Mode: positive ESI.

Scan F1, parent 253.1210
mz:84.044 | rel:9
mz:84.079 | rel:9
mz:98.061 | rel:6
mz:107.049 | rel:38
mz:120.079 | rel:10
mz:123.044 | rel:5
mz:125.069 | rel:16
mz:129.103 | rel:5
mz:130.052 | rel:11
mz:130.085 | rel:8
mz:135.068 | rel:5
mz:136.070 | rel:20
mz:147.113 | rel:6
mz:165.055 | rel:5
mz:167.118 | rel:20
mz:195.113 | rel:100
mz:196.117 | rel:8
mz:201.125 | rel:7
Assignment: Small ions: 147.113 C6H15N2O2+, 107.049 C7H7O+. RT = 0.6 min

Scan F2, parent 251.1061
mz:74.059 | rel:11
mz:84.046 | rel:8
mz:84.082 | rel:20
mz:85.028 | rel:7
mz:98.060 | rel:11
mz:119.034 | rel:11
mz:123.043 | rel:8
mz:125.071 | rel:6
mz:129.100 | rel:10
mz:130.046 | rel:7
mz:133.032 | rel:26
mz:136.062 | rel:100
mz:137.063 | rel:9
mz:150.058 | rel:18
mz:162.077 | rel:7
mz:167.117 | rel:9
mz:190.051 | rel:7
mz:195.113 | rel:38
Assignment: The ion is C9H19N2O4S+. This scan alone may not settle the call. RT = 0.5 min

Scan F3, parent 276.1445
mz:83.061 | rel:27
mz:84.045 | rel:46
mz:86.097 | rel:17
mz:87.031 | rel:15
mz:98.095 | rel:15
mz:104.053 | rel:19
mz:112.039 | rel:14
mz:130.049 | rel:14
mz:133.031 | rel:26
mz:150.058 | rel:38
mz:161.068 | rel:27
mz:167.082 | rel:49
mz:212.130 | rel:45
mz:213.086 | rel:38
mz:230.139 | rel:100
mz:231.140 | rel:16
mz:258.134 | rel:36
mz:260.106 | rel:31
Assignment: Tentative composition C12H22NO6+. RT = 0.4 min

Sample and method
Source given for the study: food metagenome
Instrument: maXis
Preparation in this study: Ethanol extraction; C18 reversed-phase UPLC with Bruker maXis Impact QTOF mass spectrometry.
This injection: material: food; method: C18 RP-UPLC, Bruker maXis Impact QTOF; extract: ethanol
Project: ONR - Human Diet - QTOF
